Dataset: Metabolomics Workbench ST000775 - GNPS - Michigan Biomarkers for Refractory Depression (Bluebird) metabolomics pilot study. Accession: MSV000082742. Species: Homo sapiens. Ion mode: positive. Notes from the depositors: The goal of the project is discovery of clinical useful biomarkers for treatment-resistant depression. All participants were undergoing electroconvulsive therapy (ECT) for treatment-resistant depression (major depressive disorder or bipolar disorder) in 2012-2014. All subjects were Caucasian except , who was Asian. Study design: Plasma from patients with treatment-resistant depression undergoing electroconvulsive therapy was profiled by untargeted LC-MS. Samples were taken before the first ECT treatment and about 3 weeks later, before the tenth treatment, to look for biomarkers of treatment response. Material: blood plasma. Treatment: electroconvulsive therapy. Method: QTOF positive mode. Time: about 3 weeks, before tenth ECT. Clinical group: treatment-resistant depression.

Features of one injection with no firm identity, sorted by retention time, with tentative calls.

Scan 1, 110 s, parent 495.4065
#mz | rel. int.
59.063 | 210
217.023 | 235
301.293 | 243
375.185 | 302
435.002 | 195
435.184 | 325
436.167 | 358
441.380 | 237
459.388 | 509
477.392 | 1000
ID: Losses from the precursor: 2 H2O to 459.388, 3 H2O to 441.380.

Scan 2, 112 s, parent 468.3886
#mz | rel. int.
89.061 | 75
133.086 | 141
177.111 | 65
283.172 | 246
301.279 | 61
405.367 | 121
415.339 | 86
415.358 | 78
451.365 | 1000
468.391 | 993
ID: Losses from the precursor: NH3 to 451.365. Ion formula probably C24H54NO7+. This spectrum alone may not be enough to confirm it.

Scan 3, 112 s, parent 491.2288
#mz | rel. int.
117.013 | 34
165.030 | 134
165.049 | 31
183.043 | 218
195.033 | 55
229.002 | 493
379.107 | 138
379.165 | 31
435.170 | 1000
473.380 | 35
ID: Losses from the precursor: C4H8 to 435.170. Assigned ions: 435.170 C19H33O7P2+, 379.107 C15H25O7P2+, 229.002 C5H11O6P2+. Ion formula probably C23H41O7P2+.

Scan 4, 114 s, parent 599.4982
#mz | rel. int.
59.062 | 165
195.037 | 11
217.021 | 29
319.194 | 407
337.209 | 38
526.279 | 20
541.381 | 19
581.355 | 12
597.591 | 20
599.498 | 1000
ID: Ion formula probably C34H67N2O6+. Another ion of the same compound would help confirm this.

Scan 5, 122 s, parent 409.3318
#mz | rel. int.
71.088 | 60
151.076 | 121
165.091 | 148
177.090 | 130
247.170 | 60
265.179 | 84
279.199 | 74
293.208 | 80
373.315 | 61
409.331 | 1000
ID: Fragments: 265.179 C16H25O3+, 165.091 C10H13O2+, 151.076 C9H11O2+. Ion formula probably C25H45O4+.

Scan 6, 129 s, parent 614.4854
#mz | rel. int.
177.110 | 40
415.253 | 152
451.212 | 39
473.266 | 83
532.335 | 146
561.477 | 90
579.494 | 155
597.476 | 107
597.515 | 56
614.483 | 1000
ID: The ion is C31H68NO10+. A better scan would help confirm this.

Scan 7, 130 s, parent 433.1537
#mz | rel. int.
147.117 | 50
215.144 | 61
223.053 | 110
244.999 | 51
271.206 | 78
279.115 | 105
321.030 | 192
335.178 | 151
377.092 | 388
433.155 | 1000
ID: Losses from the precursor: C4H8 to 377.092, H3PO4 to 335.178. By mass alone: 147.117 C11H15+. Candidate ion formulas, none certain: C24H27NaO4P+ (97% of fragment height).

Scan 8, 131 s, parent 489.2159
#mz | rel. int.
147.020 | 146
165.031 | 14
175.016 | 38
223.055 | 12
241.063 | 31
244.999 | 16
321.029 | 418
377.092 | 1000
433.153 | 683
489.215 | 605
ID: Losses from the precursor: C4H8 to 433.153. Ion formula probably C23H39O7P2+. Another ion of the same compound would help confirm this.

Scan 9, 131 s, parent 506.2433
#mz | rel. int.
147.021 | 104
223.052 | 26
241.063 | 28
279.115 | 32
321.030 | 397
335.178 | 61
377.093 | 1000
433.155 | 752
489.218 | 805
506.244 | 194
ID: Losses from the precursor: NH3 to 489.218. Main product ions: 489.218 C23H39O7P2+, 433.155 C19H31O7P2+, 377.093 C15H23O7P2+, 321.030 C11H15O7P2+, 147.021 C5H8O3P+. C23H42NO7P2+; most likely C23H38O7P2 as [M+NH4]+. No structure assigned.
Candidates for C23H38O7P2 [M+NH4]+, with the chance of each: CC(C)(C)c1cc(C(C)(C)C)c(OP2OCC3(CO2)COP(=O)(O)OC3)c(C(C)(C)C)c1 (in silico), p=18%; something else, p=82%

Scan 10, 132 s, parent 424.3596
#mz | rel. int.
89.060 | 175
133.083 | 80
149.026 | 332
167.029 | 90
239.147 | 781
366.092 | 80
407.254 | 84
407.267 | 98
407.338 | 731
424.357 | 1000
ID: By mass alone: 89.060 C4H9O2+.

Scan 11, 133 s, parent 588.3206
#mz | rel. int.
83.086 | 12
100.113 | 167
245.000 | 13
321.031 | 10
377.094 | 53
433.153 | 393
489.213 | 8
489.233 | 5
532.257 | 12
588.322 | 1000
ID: By mass alone: 100.113 C6H14N+. Candidate ion formulas, none certain: C29H52NO7P2+ (95% of fragment height).

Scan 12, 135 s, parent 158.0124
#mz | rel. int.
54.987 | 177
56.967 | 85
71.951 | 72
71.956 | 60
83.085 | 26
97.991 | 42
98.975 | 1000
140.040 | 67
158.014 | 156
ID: Likely inorganic or metal-containing ion.

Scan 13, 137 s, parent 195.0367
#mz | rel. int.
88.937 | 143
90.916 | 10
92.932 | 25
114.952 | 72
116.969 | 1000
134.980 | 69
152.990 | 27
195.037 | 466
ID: Likely inorganic or metal-containing ion.

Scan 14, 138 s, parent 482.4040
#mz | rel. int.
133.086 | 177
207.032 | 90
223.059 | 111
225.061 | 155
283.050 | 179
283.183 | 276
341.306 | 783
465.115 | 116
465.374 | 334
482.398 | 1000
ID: Not annotated.

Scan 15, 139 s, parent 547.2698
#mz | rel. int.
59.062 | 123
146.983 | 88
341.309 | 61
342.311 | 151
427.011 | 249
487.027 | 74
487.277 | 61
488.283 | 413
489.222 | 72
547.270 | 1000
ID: Ion formula probably C25H45N2O7P2+. Another ion of the same compound would help confirm this.

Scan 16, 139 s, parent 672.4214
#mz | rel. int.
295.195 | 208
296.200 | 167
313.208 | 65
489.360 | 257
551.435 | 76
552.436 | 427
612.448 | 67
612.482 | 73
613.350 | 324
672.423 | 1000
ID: Losses from the precursor: C3H9N to 613.350. Tentatively the lipid PC 25:1;O (C33H64NO9P, [M+Na]+).

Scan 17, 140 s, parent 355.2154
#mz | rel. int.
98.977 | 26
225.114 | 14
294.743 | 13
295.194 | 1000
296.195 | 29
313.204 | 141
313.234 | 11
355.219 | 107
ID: Losses from the precursor: C2H2O to 313.204, C2H4O2 to 295.194.

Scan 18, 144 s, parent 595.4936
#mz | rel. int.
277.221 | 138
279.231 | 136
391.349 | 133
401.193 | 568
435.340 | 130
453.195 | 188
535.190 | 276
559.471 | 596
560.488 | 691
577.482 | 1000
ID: Main product ions: 577.482 C36H65O5+, 559.471 C36H63O4+, 279.231 C18H31O2+. Ion formula probably C36H67O6+.

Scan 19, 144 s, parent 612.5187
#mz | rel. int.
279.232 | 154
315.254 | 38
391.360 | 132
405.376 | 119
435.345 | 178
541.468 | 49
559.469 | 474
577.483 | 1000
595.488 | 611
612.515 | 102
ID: Losses from the precursor: H2O + NH3 to 577.483. Assigned ions: 577.483 C36H65O5+, 559.469 C36H63O4+, 391.360 C26H47O2+, 279.232 C18H31O2+. C36H70NO6+; most likely C36H66O6 as [M+NH4]+. No structure assigned.

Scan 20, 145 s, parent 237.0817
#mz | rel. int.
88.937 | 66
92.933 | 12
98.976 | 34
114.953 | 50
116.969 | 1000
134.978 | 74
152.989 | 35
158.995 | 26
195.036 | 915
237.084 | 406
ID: Probably not a sample metabolite as such: calcium adduct ion, CaC8H21O3S+.

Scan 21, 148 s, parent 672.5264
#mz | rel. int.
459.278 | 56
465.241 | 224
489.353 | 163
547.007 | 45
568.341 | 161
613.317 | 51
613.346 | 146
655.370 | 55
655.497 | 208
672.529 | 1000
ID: Ion formula probably C34H74NO11+. This spectrum alone may not be enough to confirm it.

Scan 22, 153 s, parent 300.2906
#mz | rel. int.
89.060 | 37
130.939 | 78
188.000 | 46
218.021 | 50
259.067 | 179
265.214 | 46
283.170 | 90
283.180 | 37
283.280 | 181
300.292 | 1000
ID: Ion formula probably C18H38NO2+.

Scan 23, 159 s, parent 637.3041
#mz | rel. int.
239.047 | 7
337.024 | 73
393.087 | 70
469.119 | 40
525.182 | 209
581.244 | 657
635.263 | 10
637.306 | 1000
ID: Losses from the precursor: C4H8 to 581.244. Ion formula probably C33H51O8P2+. Another ion of the same compound would help confirm this.

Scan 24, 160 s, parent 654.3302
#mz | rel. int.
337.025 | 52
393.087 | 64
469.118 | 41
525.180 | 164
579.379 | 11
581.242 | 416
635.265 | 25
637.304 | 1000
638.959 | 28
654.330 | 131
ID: Losses from the precursor: NH3 to 637.304. Main product ions: 637.304 C33H51O8P2+, 581.242 C29H43O8P2+, 525.180 C25H35O8P2+. Tentatively CC(C)(C)c1ccc(OP2(=O)OCC3(CO2)COP(=O)(Oc2ccc(C(C)(C)C)cc2C(C)(C)C)OC3)c(C(C)(C)C)c1 (C33H50O8P2, [M+NH4]+).
Candidates for C33H50O8P2 [M+NH4]+, with the chance of each: CC(C)(C)c1ccc(OP2(=O)OCC3(CO2)COP(=O)(Oc2ccc(C(C)(C)C)cc2C(C)(C)C)OC3)c(C(C)(C)C)c1, p=63%; something else, p=37%

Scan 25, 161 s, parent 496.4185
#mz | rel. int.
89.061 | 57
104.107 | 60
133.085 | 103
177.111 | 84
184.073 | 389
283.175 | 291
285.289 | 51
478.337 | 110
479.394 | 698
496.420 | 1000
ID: Losses from the precursor: NH3 to 479.394. By mass alone: 104.107 C5H14NO+, 89.061 C4H9O2+.

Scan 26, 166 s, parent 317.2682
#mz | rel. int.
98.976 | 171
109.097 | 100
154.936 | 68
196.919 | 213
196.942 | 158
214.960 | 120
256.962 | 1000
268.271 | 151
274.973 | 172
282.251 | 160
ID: Ion formula probably C18H37O4+. A better scan would help confirm this. Much of the strong signal is not assigned to this ion.

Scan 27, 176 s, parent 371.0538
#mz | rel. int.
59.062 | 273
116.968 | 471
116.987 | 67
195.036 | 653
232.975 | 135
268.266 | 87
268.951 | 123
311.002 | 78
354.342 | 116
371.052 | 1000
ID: Likely metal adduct ion. A better scan would help confirm this.

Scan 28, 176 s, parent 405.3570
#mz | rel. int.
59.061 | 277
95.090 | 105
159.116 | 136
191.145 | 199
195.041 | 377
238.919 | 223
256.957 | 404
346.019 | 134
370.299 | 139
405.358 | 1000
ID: Ion formula probably C23H49O5+. Another ion of the same compound would help confirm this.

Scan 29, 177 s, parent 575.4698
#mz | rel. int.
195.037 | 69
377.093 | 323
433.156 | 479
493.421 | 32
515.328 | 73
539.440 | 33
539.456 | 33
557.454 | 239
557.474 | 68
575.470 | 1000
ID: Ion formula probably C36H63O5+. A better scan would help confirm this.

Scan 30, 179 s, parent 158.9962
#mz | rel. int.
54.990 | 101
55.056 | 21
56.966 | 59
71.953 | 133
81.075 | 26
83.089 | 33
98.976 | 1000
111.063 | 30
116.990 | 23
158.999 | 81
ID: Likely inorganic or metal-containing ion.

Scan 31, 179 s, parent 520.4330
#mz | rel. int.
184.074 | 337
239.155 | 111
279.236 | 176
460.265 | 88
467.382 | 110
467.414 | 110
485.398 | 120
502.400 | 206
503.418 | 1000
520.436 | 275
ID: Losses from the precursor: H2O + NH3 to 485.398.

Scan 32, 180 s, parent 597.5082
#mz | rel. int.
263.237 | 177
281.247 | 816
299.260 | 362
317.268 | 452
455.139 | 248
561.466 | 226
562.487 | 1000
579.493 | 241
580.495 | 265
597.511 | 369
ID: Peaks explained: 317.268 C18H37O4+, 299.260 C18H35O3+, 281.247 C18H33O2+. Ion formula probably C36H69O6+.

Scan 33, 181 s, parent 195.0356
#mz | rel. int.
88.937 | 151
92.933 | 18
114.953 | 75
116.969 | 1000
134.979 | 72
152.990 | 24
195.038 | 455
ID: Likely inorganic or metal-containing ion.

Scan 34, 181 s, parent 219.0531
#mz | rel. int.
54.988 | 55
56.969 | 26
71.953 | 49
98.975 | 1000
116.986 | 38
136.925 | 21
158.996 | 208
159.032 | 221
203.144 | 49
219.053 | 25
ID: Likely metal adduct ion.
